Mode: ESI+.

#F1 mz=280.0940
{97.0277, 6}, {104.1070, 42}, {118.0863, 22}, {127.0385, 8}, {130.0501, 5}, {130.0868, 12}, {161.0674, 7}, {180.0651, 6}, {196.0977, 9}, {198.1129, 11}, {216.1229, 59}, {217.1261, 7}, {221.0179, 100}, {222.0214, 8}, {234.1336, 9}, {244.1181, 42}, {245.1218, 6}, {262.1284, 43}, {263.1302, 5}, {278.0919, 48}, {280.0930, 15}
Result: Precursor loses C3H9N to 221.0179. [M+Na]+ of C8H20NO6P; best candidate, uncertain: Glycero-3-phosphocholine, C[N+](C)(C)CCOP(=O)([O-])OCC(O)CO. Eluted at 142 s.

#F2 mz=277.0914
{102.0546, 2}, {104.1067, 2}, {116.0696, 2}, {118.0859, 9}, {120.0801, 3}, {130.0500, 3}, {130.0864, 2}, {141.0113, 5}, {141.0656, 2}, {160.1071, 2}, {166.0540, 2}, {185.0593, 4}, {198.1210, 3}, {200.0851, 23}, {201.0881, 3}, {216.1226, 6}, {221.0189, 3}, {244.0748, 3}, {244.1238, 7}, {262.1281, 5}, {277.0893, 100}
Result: Small ions: 130.0864 C6H12NO2+, 130.0500 C5H8NO3+, 120.0801 C8H10N+, 118.0859 C5H12NO2+, 116.0696 C5H10NO2+. Eluted at 147 s.

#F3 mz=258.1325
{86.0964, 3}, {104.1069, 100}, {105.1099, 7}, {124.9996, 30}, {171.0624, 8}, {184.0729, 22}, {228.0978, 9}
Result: Small ions: 104.1069 C5H14NO+. Ranked ion formulas (unconfirmed): C10H21NNaO5+ 0.11. Eluted at 150 s.

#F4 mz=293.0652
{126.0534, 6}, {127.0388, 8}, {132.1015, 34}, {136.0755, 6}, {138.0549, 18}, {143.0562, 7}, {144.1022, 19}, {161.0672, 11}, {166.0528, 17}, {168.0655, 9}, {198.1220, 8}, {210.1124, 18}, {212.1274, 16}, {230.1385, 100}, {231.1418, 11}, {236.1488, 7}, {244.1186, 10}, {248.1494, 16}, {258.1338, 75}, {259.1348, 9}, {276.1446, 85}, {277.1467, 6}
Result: Small ions: 144.1022 C7H14NO2+, 138.0549 C7H8NO2+. Eluted at 152 s.

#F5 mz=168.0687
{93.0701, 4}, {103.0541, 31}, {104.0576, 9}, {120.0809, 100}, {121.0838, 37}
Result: No annotation. Eluted at 207 s.

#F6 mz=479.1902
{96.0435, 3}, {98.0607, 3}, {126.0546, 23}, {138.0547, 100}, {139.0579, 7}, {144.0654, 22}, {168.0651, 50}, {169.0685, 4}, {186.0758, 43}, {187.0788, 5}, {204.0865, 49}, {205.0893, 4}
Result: Likely (NAG)(NAM)-None, CC(=O)NC1C(OC2C(CO)OC(O)C(NC(C)=O)C2OC(C)C(=O)O)OC(CO)C(O)C1O or a close isomer (C19H32N2O13, [M+H-H2O]+). Class: Organooxygen compounds. Eluted at 238 s.
Ranked candidates: (NAG)(NAM)-None, CC(=O)NC1C(OC2C(CO)OC(O)C(NC(C)=O)C2OC(C)C(=O)O)OC(CO)C(O)C1O as [M+H-H2O]+, p=0.48 | (NAG)(anNAM)-None, CC(=O)NC1C(OC2C3COC(O3)C(NC(C)=O)C2OC(C)C(=O)O)OC(CO)C(O)C1O as [M+H]+, p=0.07 | beta-MurNAc-(1->4)-GlcpNAc, CC(=O)NC1C(O)OC(CO)C(OC2OC(CO)C(O)C(OC(C)C(=O)O)C2NC(C)=O)C1O as [M+H-H2O]+, p=0.07 | CC(=O)NC1C(OC(=O)C(C)OC2C(O)C(CO)OC(O)C2NC(C)=O)OC(CO)C(O)C1O as [M+H-H2O]+, p=0.03 | something else, p=0.35

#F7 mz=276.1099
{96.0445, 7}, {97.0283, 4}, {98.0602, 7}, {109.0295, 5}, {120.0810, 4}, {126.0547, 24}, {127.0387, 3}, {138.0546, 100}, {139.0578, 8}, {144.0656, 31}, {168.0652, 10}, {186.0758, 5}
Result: Precursor loses C5H8O4 to 144.0656. Assigned ions: 168.0652 C8H10NO3+, 144.0656 C6H10NO3+, 138.0546 C7H8NO2+, 126.0547 C6H8NO2+. Likely N-Acetylmuramic Acid, CC(=O)NC1C(O)OC(CO)C(O)C1OC(C)C(=O)O (C11H19NO8, [M+H-H2O]+). Class: Organooxygen compounds. Eluted at 248 s.
Ranked candidates: N-Acetylmuramic Acid, CC(=O)NC1C(O)OC(CO)C(O)C1OC(C)C(=O)O as [M+H-H2O]+, p=0.77 | CC(O)=NC1C2OCC(O2)C(O)C1OC(C)C(=O)O as [M+H]+, p=0.13 | something else, p=0.10

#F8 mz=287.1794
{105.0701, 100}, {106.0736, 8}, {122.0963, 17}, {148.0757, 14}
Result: Small ions: 122.0963 C8H12N+, 105.0701 C8H9+. Ranked ion formulas (unconfirmed): C14H27N2O2S+ 0.27. Eluted at 356 s.

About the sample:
Source given for the study: freshwater phytoplankton environmental sample
Acquired on: impact
Extract: 75% methanol in water
Setting: eutrophic fishpond
Material: plankton net biomass from pond surface water
Method: C18 reversed-phase, ESI positive, Bruker Impact HD QTOF
Title: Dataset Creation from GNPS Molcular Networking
